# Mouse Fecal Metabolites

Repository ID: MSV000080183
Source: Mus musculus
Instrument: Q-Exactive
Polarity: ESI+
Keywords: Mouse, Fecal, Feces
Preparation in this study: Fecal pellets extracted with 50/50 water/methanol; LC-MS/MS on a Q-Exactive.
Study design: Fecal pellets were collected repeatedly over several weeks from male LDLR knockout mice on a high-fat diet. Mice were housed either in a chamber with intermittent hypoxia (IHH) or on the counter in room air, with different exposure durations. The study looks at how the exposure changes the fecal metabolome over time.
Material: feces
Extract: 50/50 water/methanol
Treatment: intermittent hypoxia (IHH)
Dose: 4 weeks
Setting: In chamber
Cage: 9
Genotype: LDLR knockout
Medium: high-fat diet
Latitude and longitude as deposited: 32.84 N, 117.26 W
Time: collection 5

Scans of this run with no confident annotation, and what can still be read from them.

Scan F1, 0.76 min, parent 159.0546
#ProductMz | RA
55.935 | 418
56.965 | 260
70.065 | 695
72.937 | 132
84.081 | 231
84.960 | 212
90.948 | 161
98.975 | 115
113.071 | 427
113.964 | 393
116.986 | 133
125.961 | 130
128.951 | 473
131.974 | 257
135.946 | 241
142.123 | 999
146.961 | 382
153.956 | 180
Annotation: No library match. Formula: undetermined. Fragments with one fitting formula: 84.081 C5H10N+.

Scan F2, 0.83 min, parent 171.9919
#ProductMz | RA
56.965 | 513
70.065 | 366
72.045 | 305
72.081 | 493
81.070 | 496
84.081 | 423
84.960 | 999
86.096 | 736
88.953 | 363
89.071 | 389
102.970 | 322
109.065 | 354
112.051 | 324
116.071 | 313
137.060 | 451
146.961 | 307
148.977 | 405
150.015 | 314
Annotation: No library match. Formula: undetermined.

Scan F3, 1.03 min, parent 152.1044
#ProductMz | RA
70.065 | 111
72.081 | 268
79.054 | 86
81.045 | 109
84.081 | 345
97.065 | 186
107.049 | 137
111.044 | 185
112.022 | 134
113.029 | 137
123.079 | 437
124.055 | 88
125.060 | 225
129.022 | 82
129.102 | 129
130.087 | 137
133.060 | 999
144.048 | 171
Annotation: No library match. Formula: undetermined. Fragments with one fitting formula: 84.081 C5H10N+, 81.045 C4H5N2+, 72.081 C4H10N+, 70.065 C4H8N+.

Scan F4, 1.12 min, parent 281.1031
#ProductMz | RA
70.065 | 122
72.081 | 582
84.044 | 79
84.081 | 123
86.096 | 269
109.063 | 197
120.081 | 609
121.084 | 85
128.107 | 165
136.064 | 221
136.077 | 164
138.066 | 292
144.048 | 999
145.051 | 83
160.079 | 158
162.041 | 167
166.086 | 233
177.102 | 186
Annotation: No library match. Formula: undetermined. Fragments with one fitting formula: 120.081 C8H10N+, 86.096 C5H12N+, 84.081 C5H10N+, 84.044 C4H6NO+, 72.081 C4H10N+, 70.065 C4H8N+.

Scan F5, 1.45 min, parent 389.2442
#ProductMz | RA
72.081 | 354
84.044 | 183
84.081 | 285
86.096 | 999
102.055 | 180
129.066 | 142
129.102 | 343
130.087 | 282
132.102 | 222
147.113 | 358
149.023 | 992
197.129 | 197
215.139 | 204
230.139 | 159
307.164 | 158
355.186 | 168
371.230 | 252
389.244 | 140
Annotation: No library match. Formula candidates: C22H33N2O4+ (score 0.21, explains 91%). Fragments with one fitting formula: 102.055 C4H8NO2+, 86.096 C5H12N+, 84.081 C5H10N+, 84.044 C4H6NO+, 72.081 C4H10N+.

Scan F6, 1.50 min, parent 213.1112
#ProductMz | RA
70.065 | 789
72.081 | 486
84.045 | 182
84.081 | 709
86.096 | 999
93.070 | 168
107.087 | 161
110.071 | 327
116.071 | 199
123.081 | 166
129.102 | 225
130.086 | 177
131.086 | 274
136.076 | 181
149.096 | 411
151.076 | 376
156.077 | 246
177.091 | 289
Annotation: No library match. Formula: undetermined. Mass differences fit 2 H2O to 177.091, CH2O2 + H2O to 149.096. Fragments with one fitting formula: 93.070 C7H9+, 84.081 C5H10N+, 72.081 C4H10N+, 70.065 C4H8N+.

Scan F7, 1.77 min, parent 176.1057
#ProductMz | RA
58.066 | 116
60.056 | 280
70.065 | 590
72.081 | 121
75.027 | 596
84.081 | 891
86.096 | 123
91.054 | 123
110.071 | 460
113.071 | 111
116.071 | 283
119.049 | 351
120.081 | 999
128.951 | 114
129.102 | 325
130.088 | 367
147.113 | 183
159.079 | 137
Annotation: Ion formula probably C11H14NO+. Another ion of the same compound would help confirm this.
Peak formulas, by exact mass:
159.079: C11H11O+
120.081: C8H10N+
119.049: C8H7O+
91.054: C7H7+
84.081: C5H10N+
72.081: C4H10N+
70.065: C4H8N+
58.066: C3H8N+

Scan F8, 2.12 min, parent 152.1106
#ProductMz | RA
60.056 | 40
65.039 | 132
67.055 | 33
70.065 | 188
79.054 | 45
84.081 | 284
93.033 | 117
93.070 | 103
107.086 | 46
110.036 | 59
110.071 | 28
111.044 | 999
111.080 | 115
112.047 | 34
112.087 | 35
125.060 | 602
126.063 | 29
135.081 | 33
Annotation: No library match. Formula: undetermined.

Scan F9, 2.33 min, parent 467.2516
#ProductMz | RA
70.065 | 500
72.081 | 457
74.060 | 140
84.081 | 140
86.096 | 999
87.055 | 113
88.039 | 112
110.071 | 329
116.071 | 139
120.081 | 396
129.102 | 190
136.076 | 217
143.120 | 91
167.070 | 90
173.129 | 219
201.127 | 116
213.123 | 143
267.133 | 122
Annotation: Ion formula probably C22H35N4O7+.
Peak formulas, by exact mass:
267.133: C13H19N2O4+
213.123: C10H17N2O3+
201.127: C14H17O+
173.129: C8H17N2O2+
167.070: C9H11O3+
136.076: C8H10NO+
129.102: C6H13N2O+
120.081: C8H10N+
116.071: C5H10NO2+
110.071: C5H8N3+
88.039: C3H6NO2+
87.055: C3H7N2O+
86.096: C5H12N+
84.081: C5H10N+
74.060: C3H8NO+
72.081: C4H10N+
70.065: C4H8N+

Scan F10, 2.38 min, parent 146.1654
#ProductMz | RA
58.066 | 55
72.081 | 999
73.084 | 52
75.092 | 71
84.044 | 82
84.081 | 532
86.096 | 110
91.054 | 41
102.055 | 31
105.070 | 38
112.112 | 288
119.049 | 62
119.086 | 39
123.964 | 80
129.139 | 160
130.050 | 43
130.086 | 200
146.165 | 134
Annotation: Likely spermidine, NCCCCNCCCN (C7H19N3, [M+H]+).
Peak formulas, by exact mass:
146.165: C7H20N3+ precursor
129.139: C7H17N2+
86.096: C5H12N+
75.092: C3H11N2+
72.081: C4H10N+ from *CCCCN
58.066: C3H8N+
Structure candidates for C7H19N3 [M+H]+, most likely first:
88% spermidine, NCCCCNCCCN
12% none of these

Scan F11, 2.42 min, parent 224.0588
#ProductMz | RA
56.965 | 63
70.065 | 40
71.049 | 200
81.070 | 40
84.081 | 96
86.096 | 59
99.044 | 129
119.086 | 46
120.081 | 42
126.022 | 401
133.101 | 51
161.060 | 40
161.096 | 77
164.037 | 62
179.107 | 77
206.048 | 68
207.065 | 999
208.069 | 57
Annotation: Ion formula probably C7H14NO5S+. Much of the strong signal is not assigned to this ion.

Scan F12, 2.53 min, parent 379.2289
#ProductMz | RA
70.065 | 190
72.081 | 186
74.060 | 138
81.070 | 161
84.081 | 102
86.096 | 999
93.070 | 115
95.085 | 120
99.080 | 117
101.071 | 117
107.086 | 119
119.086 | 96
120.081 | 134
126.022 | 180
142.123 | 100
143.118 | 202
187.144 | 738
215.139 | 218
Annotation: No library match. Formula: undetermined. Fragments with one fitting formula: 120.081 C8H10N+, 119.086 C9H11+, 107.086 C8H11+, 101.071 C4H9N2O+, 95.085 C7H11+, 93.070 C7H9+, 86.096 C5H12N+, 84.081 C5H10N+, 81.070 C6H9+, 74.060 C3H8NO+, 72.081 C4H10N+, 70.065 C4H8N+.

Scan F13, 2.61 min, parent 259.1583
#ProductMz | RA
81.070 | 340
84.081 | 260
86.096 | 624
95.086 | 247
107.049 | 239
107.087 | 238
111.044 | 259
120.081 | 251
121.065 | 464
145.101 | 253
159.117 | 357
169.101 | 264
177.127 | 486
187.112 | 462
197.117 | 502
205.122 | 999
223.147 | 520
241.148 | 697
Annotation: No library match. Formula: undetermined. Mass differences fit H2O to 241.148. Fragments with one fitting formula: 107.087 C8H11+, 95.086 C7H11+, 86.096 C5H12N+, 84.081 C5H10N+, 81.070 C6H9+.

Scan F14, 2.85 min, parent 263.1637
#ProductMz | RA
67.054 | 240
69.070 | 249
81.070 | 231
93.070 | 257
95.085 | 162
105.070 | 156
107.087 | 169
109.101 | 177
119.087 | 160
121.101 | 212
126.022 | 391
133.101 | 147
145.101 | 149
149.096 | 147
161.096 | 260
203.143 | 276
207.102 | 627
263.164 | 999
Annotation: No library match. Formula: undetermined. Mass differences fit C4H8 to 207.102, C2H4O2 to 203.143. Fragments with one fitting formula: 145.101 C11H13+, 109.101 C8H13+, 107.087 C8H11+, 105.070 C8H9+, 95.085 C7H11+, 93.070 C7H9+, 81.070 C6H9+, 69.070 C5H9+, 67.054 C5H7+.

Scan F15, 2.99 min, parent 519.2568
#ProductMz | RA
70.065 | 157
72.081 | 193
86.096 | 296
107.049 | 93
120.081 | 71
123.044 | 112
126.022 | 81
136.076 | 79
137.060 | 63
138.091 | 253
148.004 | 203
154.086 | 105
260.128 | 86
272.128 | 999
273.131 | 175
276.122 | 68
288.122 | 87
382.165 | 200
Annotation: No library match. Formula: undetermined. Fragments with one fitting formula: 120.081 C8H10N+, 86.096 C5H12N+, 72.081 C4H10N+, 70.065 C4H8N+.

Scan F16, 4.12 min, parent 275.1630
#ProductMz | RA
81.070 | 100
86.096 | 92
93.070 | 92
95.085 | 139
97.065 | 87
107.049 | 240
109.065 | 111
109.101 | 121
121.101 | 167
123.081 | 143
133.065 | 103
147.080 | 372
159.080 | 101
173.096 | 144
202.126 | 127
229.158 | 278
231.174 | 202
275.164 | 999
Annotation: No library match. Formula: undetermined. Mass differences fit CO2 to 231.174, CH2O2 to 229.158. Fragments with one fitting formula: 109.101 C8H13+, 95.085 C7H11+, 93.070 C7H9+, 86.096 C5H12N+, 81.070 C6H9+.

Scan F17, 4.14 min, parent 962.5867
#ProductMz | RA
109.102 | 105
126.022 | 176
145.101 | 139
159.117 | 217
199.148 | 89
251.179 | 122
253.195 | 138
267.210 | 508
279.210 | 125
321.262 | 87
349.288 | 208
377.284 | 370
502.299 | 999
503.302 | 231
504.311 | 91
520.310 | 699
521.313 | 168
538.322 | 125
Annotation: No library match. Formula: undetermined. Fragments with one fitting formula: 159.117 C12H15+, 145.101 C11H13+.

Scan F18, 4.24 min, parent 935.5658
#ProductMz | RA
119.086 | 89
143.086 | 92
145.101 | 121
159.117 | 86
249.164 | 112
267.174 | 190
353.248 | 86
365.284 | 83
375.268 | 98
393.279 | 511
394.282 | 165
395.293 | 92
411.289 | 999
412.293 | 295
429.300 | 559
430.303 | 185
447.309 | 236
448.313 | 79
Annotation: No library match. Formula: undetermined. Fragments with one fitting formula: 159.117 C12H15+, 145.101 C11H13+, 143.086 C11H11+, 119.086 C9H11+.

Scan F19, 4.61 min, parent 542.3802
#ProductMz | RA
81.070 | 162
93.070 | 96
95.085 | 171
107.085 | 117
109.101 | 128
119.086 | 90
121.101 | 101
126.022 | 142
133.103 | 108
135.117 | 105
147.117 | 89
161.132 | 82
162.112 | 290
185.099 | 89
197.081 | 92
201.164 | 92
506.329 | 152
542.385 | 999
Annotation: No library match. Formula: undetermined. Fragments with one fitting formula: 161.132 C12H17+, 135.117 C10H15+, 119.086 C9H11+, 109.101 C8H13+, 107.085 C8H11+, 95.085 C7H11+, 93.070 C7H9+, 81.070 C6H9+.

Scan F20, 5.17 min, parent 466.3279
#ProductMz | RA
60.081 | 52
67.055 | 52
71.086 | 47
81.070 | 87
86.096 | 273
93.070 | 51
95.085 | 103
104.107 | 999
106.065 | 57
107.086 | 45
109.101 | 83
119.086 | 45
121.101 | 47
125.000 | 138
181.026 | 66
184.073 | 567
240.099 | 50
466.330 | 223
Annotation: [M+H]+ of LPC O-15:1, C23H48NO6P. This scan alone may not settle the call.
Peak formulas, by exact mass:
466.330: C23H49NO6P+ precursor
240.099: C8H19NO5P+
184.073: C5H15NO4P+
181.026: C5H10O5P+
125.000: C2H6O4P+
119.086: C9H11+
109.101: C8H13+
107.086: C8H11+
106.065: C7H8N+
104.107: C5H14NO+
95.085: C7H11+
93.070: C7H9+
86.096: C5H12N+
81.070: C6H9+
71.086: C5H11+
67.055: C5H7+
60.081: C3H10N+

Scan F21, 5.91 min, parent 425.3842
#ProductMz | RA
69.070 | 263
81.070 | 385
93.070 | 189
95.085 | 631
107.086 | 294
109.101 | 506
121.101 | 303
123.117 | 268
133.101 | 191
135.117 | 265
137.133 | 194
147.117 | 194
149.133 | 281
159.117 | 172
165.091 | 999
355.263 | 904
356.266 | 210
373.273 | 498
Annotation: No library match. Formula: undetermined. Fragments with one fitting formula: 159.117 C12H15+, 149.133 C11H17+, 137.133 C10H17+, 135.117 C10H15+, 123.117 C9H15+, 109.101 C8H13+, 107.086 C8H11+, 95.085 C7H11+, 93.070 C7H9+, 81.070 C6H9+, 69.070 C5H9+.

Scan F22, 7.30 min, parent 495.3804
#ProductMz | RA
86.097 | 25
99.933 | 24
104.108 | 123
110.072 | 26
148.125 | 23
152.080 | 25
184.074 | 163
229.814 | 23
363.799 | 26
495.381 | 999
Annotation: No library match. Formula candidates: C28H51N2O5+ (score 0.10, explains 75%). Fragments with one fitting formula: 104.108 C5H14NO+, 86.097 C5H12N+.

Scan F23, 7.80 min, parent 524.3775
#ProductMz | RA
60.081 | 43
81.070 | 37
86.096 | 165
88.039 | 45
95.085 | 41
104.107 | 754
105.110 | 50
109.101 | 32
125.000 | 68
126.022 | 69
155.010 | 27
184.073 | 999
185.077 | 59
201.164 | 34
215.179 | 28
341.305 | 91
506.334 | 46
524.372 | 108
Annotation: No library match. Formula: undetermined. Fragments with one fitting formula: 104.107 C5H14NO+, 86.096 C5H12N+.
